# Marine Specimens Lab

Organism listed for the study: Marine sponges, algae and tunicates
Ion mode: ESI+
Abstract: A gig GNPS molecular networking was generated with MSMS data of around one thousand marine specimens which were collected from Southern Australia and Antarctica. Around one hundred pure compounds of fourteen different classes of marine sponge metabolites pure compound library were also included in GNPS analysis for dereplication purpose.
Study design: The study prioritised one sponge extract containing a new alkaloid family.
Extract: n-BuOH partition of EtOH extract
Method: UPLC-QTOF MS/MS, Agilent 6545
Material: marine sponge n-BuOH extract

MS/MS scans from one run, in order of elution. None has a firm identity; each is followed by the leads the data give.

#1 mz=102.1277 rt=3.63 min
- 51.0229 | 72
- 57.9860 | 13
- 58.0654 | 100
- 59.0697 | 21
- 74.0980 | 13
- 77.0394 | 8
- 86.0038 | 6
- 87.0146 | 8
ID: Composition C6H16N+; not identified further. This scan alone may not settle the call.

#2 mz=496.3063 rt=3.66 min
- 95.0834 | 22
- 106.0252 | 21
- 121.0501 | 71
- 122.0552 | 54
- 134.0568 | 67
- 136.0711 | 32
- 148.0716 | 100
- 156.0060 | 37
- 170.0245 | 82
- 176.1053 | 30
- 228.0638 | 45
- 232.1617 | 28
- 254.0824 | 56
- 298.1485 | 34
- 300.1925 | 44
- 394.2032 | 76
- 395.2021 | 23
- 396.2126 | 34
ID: No annotation.

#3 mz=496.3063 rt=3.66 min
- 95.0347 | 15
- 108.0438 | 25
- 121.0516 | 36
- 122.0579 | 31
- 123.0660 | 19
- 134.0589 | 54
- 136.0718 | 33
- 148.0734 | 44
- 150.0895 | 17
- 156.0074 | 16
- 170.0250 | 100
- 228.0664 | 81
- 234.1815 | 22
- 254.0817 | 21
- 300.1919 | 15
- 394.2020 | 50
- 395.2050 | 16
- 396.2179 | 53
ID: Tentative formulas, best first: C30H42NO5+ (97% of fragment height).

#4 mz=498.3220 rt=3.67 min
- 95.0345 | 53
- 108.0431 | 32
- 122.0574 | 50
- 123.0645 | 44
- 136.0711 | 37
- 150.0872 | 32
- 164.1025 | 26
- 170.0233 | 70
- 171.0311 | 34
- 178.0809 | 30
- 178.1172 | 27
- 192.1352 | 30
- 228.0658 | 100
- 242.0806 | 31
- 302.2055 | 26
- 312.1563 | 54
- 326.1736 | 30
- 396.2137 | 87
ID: No annotation.

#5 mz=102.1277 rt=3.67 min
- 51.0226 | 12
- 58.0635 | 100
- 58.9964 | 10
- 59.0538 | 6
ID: Composition C6H16N+; not identified further. This scan alone may not settle the call. Some main peaks are unassigned, so the spectrum may be mixed.

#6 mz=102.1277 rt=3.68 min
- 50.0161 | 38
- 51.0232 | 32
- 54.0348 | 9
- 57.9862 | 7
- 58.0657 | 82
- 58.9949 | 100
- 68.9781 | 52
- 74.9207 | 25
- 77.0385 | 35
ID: Ion formula probably C6H16N+. Some main peaks are unassigned, so the spectrum may be mixed.

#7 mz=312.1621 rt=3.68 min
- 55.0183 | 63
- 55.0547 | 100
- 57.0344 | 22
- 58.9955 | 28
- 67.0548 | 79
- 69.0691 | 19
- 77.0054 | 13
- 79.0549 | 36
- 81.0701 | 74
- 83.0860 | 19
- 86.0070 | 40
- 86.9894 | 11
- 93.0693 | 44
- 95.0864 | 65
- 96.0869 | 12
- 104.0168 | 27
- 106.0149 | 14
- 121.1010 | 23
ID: Fragments with one fitting formula: 95.0864 C7H11+, 81.0701 C6H9+, 67.0548 C5H7+, 55.0547 C4H7+, 55.0183 C3H3O+. Tentative formulas, best first: C16H26NO3S+ (91% of fragment height). The first would be C16H25NO3S as [M+H]+.

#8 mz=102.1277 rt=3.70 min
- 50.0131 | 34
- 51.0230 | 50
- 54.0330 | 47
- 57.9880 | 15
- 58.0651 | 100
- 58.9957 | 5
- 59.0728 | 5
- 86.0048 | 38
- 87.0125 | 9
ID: C6H16N+; most likely C6H15N as [M+H]+. No structure assigned.

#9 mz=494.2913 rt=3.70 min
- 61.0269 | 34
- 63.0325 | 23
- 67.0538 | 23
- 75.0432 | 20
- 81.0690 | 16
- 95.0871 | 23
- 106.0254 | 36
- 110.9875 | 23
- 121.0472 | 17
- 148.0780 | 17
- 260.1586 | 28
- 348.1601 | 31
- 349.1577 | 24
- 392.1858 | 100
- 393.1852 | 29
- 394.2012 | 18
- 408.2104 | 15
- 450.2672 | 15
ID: Fragments with one fitting formula: 75.0432 C3H7O2+, 61.0269 C2H5O2+.

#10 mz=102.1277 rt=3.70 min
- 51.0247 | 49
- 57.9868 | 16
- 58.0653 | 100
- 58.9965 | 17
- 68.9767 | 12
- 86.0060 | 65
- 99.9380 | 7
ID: C6H16N+; most likely C6H15N as [M+H]+. No structure assigned. Some main peaks are unassigned, so the spectrum may be mixed.

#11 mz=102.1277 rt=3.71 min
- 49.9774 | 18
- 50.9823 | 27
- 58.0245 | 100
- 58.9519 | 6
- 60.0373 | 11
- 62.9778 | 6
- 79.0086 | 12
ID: Ion formula probably C6H16N+. Some main peaks are unassigned, so the spectrum may be mixed.

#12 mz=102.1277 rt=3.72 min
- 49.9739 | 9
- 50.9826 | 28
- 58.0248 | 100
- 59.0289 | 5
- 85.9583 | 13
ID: Ion formula probably C6H16N+. Some main peaks are unassigned, so the spectrum may be mixed.

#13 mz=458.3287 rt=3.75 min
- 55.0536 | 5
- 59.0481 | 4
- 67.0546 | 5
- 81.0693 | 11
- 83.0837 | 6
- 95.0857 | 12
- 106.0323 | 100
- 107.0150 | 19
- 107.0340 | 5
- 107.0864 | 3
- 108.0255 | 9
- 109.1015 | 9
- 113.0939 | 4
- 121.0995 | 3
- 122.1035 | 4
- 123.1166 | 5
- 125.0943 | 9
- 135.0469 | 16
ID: Fragments with one fitting formula: 109.1015 C8H13+, 95.0857 C7H11+, 67.0546 C5H7+.

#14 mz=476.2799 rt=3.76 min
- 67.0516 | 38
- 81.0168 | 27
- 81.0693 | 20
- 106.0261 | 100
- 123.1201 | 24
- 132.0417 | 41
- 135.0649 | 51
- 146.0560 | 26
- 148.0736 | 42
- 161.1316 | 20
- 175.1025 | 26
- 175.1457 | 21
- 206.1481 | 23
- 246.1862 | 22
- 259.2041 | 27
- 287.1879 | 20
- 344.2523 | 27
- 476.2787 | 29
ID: Unassigned.

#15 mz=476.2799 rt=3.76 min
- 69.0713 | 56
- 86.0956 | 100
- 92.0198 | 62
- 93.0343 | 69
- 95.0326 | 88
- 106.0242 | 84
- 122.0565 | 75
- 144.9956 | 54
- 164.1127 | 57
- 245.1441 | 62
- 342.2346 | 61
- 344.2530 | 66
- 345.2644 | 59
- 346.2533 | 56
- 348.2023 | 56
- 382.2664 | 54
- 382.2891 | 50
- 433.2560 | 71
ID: Fragments with one fitting formula: 86.0956 C5H12N+.

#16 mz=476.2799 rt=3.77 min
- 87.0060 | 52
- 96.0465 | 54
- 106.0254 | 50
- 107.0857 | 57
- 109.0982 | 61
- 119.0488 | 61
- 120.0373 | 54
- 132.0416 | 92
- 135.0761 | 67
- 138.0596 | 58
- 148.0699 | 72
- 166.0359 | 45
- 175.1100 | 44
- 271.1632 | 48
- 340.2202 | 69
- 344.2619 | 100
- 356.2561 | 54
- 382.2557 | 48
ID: Fragments with one fitting formula: 107.0857 C8H11+.

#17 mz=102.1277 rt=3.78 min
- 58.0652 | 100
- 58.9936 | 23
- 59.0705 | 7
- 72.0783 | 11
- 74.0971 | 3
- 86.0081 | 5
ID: C6H16N+; most likely C6H15N as [M+H]+. No structure assigned. Likely class: Organonitrogen compounds. This scan alone may not settle the call. Confidence 0.91.
Ranked candidates for C6H15N [M+H]+: Triethylamine, CCN(CC)CC 0.35; methanidyl(pentan-2-yl)azanium, [CH2-][NH2+]C(C)CCC 0.14; N,N-dimethylbutylamine, CCCCN(C)C 0.10; hexylamine, CCCCCCN 0.06; other 0.35

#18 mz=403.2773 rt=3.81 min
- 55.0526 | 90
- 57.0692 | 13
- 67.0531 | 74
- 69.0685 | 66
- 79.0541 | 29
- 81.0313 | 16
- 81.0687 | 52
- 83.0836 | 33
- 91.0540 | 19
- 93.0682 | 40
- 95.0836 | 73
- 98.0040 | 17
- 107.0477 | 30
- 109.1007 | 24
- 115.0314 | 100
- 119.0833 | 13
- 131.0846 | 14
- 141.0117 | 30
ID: Fragments with one fitting formula: 91.0540 C7H7+, 79.0541 C6H7+, 69.0685 C5H9+, 57.0692 C4H9+.

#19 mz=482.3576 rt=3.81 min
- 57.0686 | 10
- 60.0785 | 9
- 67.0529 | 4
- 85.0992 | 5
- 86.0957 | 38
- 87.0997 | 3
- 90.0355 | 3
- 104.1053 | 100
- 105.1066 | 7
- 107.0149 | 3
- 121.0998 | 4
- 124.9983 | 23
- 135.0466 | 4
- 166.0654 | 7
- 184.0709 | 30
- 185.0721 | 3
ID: Composition C24H53NO6P+; not identified further. This scan alone may not settle the call. Some main peaks are unassigned, so the spectrum may be mixed.

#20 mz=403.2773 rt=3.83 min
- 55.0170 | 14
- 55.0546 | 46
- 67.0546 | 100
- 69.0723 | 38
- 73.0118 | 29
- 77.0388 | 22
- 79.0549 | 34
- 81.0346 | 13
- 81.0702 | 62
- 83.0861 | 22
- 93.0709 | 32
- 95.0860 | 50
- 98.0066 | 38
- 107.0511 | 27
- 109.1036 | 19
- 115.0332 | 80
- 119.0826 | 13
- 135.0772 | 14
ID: Fragments with one fitting formula: 95.0860 C7H11+, 81.0702 C6H9+, 79.0549 C6H7+, 67.0546 C5H7+, 55.0546 C4H7+.

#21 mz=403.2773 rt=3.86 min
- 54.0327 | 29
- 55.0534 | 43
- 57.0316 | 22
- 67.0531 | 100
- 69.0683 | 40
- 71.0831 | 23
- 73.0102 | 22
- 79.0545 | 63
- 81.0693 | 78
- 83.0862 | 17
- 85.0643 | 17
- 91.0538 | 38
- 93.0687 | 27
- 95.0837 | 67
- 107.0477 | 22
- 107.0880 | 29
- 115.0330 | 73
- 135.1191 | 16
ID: Fragments with one fitting formula: 83.0862 C6H11+, 79.0545 C6H7+, 69.0683 C5H9+, 55.0534 C4H7+, 54.0327 C3H4N+.

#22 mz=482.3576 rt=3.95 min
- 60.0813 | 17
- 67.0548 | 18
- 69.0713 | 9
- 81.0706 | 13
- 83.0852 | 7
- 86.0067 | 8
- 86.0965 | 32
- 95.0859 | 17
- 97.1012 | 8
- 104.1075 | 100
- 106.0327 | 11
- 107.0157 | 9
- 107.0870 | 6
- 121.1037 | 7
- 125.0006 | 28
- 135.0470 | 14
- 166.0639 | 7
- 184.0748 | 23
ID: Probably LPC O-16:0, C24H52NO6P, as [M+H]+. This scan alone may not settle the call. Confidence 0.85.

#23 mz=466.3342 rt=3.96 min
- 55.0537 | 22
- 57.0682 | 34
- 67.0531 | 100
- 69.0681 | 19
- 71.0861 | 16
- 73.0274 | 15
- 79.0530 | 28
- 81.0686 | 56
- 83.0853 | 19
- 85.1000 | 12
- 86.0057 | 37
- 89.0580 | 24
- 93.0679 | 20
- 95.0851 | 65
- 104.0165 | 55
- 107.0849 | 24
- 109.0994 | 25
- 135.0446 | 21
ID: Fragments with one fitting formula: 85.1000 C6H13+, 83.0853 C6H11+, 73.0274 C3H5O2+, 71.0861 C5H11+, 55.0537 C4H7+. Tentative formulas, best first: C27H48NO3S+ (73% of fragment height).

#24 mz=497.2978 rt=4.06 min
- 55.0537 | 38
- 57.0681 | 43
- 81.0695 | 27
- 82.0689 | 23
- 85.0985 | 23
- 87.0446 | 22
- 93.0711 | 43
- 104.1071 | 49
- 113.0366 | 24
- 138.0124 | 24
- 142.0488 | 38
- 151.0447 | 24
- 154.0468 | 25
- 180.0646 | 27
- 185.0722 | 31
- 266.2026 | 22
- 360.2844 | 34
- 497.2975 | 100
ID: Fragments with one fitting formula: 104.1071 C5H14NO+, 93.0711 C7H9+, 87.0446 C4H7O2+, 55.0537 C4H7+.

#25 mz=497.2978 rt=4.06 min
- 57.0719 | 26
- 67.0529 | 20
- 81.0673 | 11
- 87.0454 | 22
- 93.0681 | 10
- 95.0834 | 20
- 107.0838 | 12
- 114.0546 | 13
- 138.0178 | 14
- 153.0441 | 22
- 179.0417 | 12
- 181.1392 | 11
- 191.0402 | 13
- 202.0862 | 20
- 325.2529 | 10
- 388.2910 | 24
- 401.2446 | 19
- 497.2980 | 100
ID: Fragments with one fitting formula: 87.0454 C4H7O2+.
